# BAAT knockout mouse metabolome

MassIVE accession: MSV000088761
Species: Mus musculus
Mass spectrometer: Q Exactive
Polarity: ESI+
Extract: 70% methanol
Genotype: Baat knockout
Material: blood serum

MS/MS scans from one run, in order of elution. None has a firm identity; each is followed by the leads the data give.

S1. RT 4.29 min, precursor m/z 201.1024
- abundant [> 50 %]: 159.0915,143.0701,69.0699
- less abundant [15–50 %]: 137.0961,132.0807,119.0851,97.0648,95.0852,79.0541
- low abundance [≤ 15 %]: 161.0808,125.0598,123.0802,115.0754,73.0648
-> Composition C12H13N2O+; not identified further. A better scan would help confirm this.
Assigned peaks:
69.0699: C5H9+
73.0648: C4H9O+
79.0541: C6H7+
97.0648: C6H9O+
119.0851: C9H11+
123.0802: C8H11O+
132.0807: C9H10N+
159.0915: C10H11N2+

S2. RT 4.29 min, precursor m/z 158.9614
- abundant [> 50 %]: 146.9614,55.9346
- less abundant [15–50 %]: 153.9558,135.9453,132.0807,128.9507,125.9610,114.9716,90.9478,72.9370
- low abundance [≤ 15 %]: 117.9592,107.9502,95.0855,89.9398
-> Reads as inorganic or metal-containing ion.

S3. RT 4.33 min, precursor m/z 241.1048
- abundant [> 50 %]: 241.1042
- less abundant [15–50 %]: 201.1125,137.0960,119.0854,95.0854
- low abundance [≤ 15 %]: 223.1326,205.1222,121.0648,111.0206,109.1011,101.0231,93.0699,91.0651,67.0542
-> Likely formula C10H18O5 ([M+Na]+, ion C10H18NaO5+). Another ion of the same compound would help confirm this.
Assigned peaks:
67.0542: C5H7+
93.0699: C7H9+
95.0854: C7H11+
101.0231: C4H5O3+
109.1011: C8H13+
119.0854: C9H11+
121.0648: C8H9O+
137.0960: C9H13O+
201.1125: C10H17O4+
241.1042: C10H18NaO5+ precursor

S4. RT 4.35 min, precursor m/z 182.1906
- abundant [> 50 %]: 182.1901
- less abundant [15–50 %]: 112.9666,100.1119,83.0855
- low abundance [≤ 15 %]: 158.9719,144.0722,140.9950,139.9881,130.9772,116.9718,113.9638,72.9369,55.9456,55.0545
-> Composition C12H24N+; not identified further.

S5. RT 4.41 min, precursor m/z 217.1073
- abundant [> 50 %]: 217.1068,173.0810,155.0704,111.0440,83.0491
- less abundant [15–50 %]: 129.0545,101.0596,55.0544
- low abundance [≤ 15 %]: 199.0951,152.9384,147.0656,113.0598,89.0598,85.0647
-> [M+H]+ of C10H16O5; best candidate, uncertain: Lactone G (AA-DEG), O=C1CCCCC(=O)OCCOCCO1.
Assigned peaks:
55.0544: C4H7+
83.0491: C5H7O+
85.0647: C5H9O+
89.0598: C4H9O2+
101.0596: C5H9O2+
111.0440: C6H7O2+
113.0598: C6H9O2+
129.0545: C6H9O3+
147.0656: C6H11O4+
155.0704: C8H11O3+
173.0810: C8H13O4+
217.1068: C10H17O5+ precursor
Ranked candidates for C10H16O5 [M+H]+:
Lactone G (AA-DEG), O=C1CCCCC(=O)OCCOCCO1: 61%
none of these: 39%

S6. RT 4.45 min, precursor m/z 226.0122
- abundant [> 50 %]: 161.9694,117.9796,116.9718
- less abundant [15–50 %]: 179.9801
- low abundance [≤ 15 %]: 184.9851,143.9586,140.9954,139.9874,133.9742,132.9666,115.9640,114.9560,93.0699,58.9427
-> Reads as inorganic or metal-containing ion.

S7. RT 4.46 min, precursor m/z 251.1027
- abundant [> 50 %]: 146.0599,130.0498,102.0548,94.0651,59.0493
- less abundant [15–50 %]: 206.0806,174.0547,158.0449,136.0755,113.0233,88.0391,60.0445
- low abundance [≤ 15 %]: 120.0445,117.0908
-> Tentatively methyl 4-(2-aminophenyl)-2-formamido-4-oxobutanoate, COC(=O)C(CC(=O)c1ccccc1N)NC=O or a related isomer (C12H14N2O4, [M+H]+). Likely class: Carboxylic acids and derivatives.
Assigned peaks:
59.0493: C3H7O+
60.0445: C2H6NO+
88.0391: C3H6NO2+
94.0651: C6H8N+
102.0548: C4H8NO2+
113.0233: C5H5O3+
120.0445: C7H6NO+
130.0498: C5H8NO3+
136.0755: C8H10NO+
146.0599: C9H8NO+
158.0449: C6H8NO4+
174.0547: C10H8NO2+
206.0806: C11H12NO3+
Ranked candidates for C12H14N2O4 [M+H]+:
methyl 4-(2-aminophenyl)-2-formamido-4-oxobutanoate, COC(=O)C(CC(=O)c1ccccc1N)NC=O: 34%
none of these: 66%

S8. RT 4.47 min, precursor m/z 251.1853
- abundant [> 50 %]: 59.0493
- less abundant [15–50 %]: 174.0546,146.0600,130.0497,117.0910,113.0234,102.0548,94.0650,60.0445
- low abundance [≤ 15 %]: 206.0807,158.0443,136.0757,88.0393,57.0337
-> Composition C12H27O5+; not identified further. A better scan would help confirm this. Some main peaks are unassigned, so the spectrum may be mixed.

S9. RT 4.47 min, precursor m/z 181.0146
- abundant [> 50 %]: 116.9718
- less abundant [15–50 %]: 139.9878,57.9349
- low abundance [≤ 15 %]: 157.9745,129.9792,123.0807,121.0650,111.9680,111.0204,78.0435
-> Reads as inorganic or metal-containing ion.

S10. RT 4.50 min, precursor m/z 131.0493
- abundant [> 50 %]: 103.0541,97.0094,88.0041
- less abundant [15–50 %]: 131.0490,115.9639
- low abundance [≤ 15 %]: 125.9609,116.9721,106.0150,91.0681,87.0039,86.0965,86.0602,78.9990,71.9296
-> [M+H-H2O]+ of C9H8O2; best candidate, uncertain: Cinnamic acid, O=C(O)C=Cc1ccccc1. Some main peaks are unassigned, so the spectrum may be mixed.

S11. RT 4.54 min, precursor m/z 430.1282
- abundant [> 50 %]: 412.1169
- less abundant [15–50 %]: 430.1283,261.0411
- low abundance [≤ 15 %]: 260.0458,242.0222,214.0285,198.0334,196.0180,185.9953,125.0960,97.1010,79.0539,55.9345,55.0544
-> Mass differences fit H2O to 412.1169. By mass alone: 125.0960 C8H13O+, 97.1010 C7H13+, 79.0539 C6H7+, 55.0544 C4H7+. Formula candidates: C17H24N3O8S+ (84% of fragment height).

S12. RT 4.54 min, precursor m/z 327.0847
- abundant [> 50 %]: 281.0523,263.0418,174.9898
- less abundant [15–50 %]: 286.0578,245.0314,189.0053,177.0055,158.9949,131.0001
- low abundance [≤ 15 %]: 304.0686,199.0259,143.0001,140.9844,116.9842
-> Likely nickel adduct ion: NiC13H21N2O4+.

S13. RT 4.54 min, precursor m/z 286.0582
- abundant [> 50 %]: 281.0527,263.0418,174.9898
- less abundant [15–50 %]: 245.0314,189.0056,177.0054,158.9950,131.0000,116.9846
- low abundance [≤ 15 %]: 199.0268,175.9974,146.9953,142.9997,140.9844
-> Likely nickel adduct ion: NiC11H18NO4+.

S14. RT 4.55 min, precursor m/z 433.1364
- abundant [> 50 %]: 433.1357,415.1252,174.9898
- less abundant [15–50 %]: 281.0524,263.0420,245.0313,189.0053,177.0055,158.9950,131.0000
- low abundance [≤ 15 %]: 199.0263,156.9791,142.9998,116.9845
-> Likely formula C11H11NO3 ([2M+Na]+, ion C22H22N2NaO6+). Another ion of the same compound would help confirm this.
Assigned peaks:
263.0420: C13H8N2NaO3+
281.0524: C13H10N2NaO4+
415.1252: C22H20N2NaO5+
433.1357: C22H22N2NaO6+ precursor

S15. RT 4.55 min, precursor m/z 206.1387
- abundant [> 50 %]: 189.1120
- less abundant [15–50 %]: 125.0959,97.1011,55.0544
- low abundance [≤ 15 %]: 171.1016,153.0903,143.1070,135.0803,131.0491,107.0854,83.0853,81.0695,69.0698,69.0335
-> Likely Azelaic acid, O=C(O)CCCCCCCC(=O)O (C9H16O4, [M+NH4]+). Likely class: Fatty Acyls.
Assigned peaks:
55.0544: C4H7+
69.0335: C4H5O+
83.0853: C6H11+
97.1011: C7H13+
107.0854: C8H11+
125.0959: C8H13O+
171.1016: C9H15O3+
189.1120: C9H17O4+
Ranked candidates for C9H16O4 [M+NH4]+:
Azelaic acid, O=C(O)CCCCCCCC(=O)O: 88%
none of these: 12%

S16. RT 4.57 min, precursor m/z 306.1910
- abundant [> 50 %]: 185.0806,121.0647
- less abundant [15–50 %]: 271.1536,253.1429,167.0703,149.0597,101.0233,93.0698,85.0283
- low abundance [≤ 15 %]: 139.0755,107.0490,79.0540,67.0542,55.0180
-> Likely formula C14H24O6 ([M+NH4]+, ion C14H28NO6+).
Assigned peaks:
55.0180: C3H3O+
67.0542: C5H7+
79.0540: C6H7+
85.0283: C4H5O2+
93.0698: C7H9+
101.0233: C4H5O3+
107.0490: C7H7O+
121.0647: C8H9O+
139.0755: C8H11O2+
149.0597: C9H9O2+
167.0703: C9H11O3+
253.1429: C14H21O4+
271.1536: C14H23O5+

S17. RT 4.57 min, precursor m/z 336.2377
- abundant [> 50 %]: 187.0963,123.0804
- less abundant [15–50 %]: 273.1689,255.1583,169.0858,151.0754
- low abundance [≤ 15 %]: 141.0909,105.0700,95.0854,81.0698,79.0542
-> Likely formula C16H30O6 ([M+NH4]+, ion C16H34NO6+).
Assigned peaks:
81.0698: C6H9+
95.0854: C7H11+
123.0804: C8H11O+
141.0909: C8H13O2+
151.0754: C9H11O2+
169.0858: C9H13O3+
255.1583: C14H23O4+
273.1689: C14H25O5+

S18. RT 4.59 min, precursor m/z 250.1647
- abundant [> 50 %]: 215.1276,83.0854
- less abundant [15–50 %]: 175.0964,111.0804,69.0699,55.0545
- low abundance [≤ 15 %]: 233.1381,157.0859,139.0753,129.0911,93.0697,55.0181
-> [M+NH4]+ of C11H20O5; best candidate, uncertain: 8-(3-hydroxypropoxy)-8-oxooctanoic acid, O=C(O)CCCCCCC(=O)OCCCO.
Assigned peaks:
55.0545: C4H7+
69.0699: C5H9+
83.0854: C6H11+
111.0804: C7H11O+
129.0911: C7H13O2+
157.0859: C8H13O3+
175.0964: C8H15O4+
215.1276: C11H19O4+
Ranked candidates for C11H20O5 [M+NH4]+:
8-(3-hydroxypropoxy)-8-oxooctanoic acid, O=C(O)CCCCCCC(=O)OCCCO: 53%
CC(O)COC(=O)CCCCCCC(=O)O (in silico): 7%
none of these: 40%

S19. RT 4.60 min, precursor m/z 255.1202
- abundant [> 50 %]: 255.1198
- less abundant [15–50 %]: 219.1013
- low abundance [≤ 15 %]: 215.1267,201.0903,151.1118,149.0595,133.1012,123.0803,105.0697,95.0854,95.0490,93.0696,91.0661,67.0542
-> Composition C11H20NaO5+; not identified further. Another ion of the same compound would help confirm this.
Assigned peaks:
67.0542: C5H7+
93.0696: C7H9+
95.0490: C6H7O+
95.0854: C7H11+
105.0697: C8H9+
123.0803: C8H11O+
133.1012: C10H13+
149.0595: C9H9O2+
151.1118: C10H15O+
215.1267: C11H19O4+
255.1198: C11H20NaO5+ precursor

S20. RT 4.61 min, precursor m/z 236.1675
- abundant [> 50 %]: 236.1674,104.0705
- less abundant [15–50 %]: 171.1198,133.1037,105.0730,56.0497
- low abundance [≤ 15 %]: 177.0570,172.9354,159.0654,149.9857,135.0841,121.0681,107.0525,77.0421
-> Formula candidates: C11H26NO2S+ (74% of fragment height). The first would be C11H25NO2S as [M+H]+. Under C11H26NO2S+: fragment formulas: 171.1198 C10H19S+, 135.0841 C6H15OS+, 133.1037 C7H17S+, 121.0681 C5H13OS+, 107.0525 C4H11OS+, 104.0705 C4H10NO2+, 56.0497 C3H6N+.

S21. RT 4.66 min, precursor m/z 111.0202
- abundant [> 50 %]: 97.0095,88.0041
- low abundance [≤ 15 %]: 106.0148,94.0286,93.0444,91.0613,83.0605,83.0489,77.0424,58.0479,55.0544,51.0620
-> Not annotated.

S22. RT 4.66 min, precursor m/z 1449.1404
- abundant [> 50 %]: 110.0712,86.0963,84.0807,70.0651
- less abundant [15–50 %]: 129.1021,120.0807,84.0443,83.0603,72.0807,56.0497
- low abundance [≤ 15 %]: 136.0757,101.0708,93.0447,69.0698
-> By mass alone: 136.0757 C8H10NO+, 129.1021 C6H13N2O+, 120.0807 C8H10N+, 110.0712 C5H8N3+, 101.0708 C4H9N2O+, 93.0447 C5H5N2+, 86.0963 C5H12N+, 84.0807 C5H10N+, 84.0443 C4H6NO+, 83.0603 C4H7N2+, 72.0807 C4H10N+, 70.0651 C4H8N+, 69.0698 C5H9+, 56.0497 C3H6N+. Commonly read as 120.0807 (phenylalanine immonium), 110.0712 (histidine immonium), 86.0963 (leucine or isoleucine immonium), though other structures fit.

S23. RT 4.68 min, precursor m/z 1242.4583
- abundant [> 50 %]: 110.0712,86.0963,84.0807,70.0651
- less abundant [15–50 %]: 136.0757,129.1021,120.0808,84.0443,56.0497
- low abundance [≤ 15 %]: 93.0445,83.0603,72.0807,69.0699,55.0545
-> By mass alone: 136.0757 C8H10NO+, 129.1021 C6H13N2O+, 120.0808 C8H10N+, 110.0712 C5H8N3+, 93.0445 C5H5N2+, 86.0963 C5H12N+, 84.0807 C5H10N+, 84.0443 C4H6NO+, 83.0603 C4H7N2+, 72.0807 C4H10N+, 70.0651 C4H8N+, 69.0699 C5H9+, 56.0497 C3H6N+, 55.0545 C4H7+. Commonly read as 136.0757 (tyrosine immonium), 120.0808 (phenylalanine immonium), 110.0712 (histidine immonium), though other structures fit.

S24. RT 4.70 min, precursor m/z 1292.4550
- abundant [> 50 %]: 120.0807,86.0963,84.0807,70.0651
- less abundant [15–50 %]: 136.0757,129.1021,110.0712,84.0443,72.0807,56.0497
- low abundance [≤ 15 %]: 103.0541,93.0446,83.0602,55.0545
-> By mass alone: 136.0757 C8H10NO+, 129.1021 C6H13N2O+, 120.0807 C8H10N+, 110.0712 C5H8N3+, 103.0541 C8H7+, 93.0446 C5H5N2+, 86.0963 C5H12N+, 84.0807 C5H10N+, 84.0443 C4H6NO+, 83.0602 C4H7N2+, 72.0807 C4H10N+, 70.0651 C4H8N+, 56.0497 C3H6N+, 55.0545 C4H7+. Commonly read as 136.0757 (tyrosine immonium), 120.0807 (phenylalanine immonium), 110.0712 (histidine immonium), though other structures fit.

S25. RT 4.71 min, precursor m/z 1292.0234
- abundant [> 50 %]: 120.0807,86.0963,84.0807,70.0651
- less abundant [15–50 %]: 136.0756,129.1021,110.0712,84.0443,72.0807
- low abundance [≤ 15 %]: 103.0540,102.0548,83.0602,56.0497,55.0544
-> By mass alone: 136.0756 C8H10NO+, 129.1021 C6H13N2O+, 120.0807 C8H10N+, 110.0712 C5H8N3+, 103.0540 C8H7+, 102.0548 C4H8NO2+, 86.0963 C5H12N+, 84.0807 C5H10N+, 84.0443 C4H6NO+, 83.0602 C4H7N2+, 72.0807 C4H10N+, 70.0651 C4H8N+, 56.0497 C3H6N+, 55.0544 C4H7+. Commonly read as 136.0756 (tyrosine immonium), 120.0807 (phenylalanine immonium), 110.0712 (histidine immonium), though other structures fit.

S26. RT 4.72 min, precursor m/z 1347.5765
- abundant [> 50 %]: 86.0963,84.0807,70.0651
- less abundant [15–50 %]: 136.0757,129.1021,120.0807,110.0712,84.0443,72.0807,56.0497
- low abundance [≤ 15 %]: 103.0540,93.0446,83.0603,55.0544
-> By mass alone: 136.0757 C8H10NO+, 129.1021 C6H13N2O+, 120.0807 C8H10N+, 110.0712 C5H8N3+, 103.0540 C8H7+, 93.0446 C5H5N2+, 86.0963 C5H12N+, 84.0807 C5H10N+, 84.0443 C4H6NO+, 83.0603 C4H7N2+, 72.0807 C4H10N+, 70.0651 C4H8N+, 56.0497 C3H6N+, 55.0544 C4H7+. Commonly read as 136.0757 (tyrosine immonium), 120.0807 (phenylalanine immonium), 110.0712 (histidine immonium), though other structures fit.

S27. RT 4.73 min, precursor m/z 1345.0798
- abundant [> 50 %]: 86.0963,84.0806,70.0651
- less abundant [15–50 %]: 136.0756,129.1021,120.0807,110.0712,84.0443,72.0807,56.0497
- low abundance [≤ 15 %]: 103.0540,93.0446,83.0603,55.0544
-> By mass alone: 136.0756 C8H10NO+, 129.1021 C6H13N2O+, 120.0807 C8H10N+, 110.0712 C5H8N3+, 103.0540 C8H7+, 93.0446 C5H5N2+, 86.0963 C5H12N+, 84.0806 C5H10N+, 84.0443 C4H6NO+, 83.0603 C4H7N2+, 72.0807 C4H10N+, 70.0651 C4H8N+, 56.0497 C3H6N+, 55.0544 C4H7+. Commonly read as 136.0756 (tyrosine immonium), 120.0807 (phenylalanine immonium), 110.0712 (histidine immonium), though other structures fit.

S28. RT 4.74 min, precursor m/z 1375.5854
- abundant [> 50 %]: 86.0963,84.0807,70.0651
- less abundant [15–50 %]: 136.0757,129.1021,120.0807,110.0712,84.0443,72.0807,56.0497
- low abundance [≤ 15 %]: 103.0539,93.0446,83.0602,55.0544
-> By mass alone: 136.0757 C8H10NO+, 129.1021 C6H13N2O+, 120.0807 C8H10N+, 110.0712 C5H8N3+, 103.0539 C8H7+, 93.0446 C5H5N2+, 86.0963 C5H12N+, 84.0807 C5H10N+, 84.0443 C4H6NO+, 83.0602 C4H7N2+, 72.0807 C4H10N+, 70.0651 C4H8N+, 56.0497 C3H6N+, 55.0544 C4H7+. Commonly read as 136.0757 (tyrosine immonium), 120.0807 (phenylalanine immonium), 110.0712 (histidine immonium), though other structures fit.

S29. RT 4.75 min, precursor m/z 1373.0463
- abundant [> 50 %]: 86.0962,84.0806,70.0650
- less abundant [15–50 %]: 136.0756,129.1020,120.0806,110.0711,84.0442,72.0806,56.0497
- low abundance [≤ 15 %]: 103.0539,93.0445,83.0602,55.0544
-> By mass alone: 136.0756 C8H10NO+, 129.1020 C6H13N2O+, 120.0806 C8H10N+, 110.0711 C5H8N3+, 103.0539 C8H7+, 93.0445 C5H5N2+, 86.0962 C5H12N+, 84.0806 C5H10N+, 84.0442 C4H6NO+, 83.0602 C4H7N2+, 72.0806 C4H10N+, 70.0650 C4H8N+, 56.0497 C3H6N+, 55.0544 C4H7+. Commonly read as 136.0756 (tyrosine immonium), 120.0806 (phenylalanine immonium), 110.0711 (histidine immonium), though other structures fit.
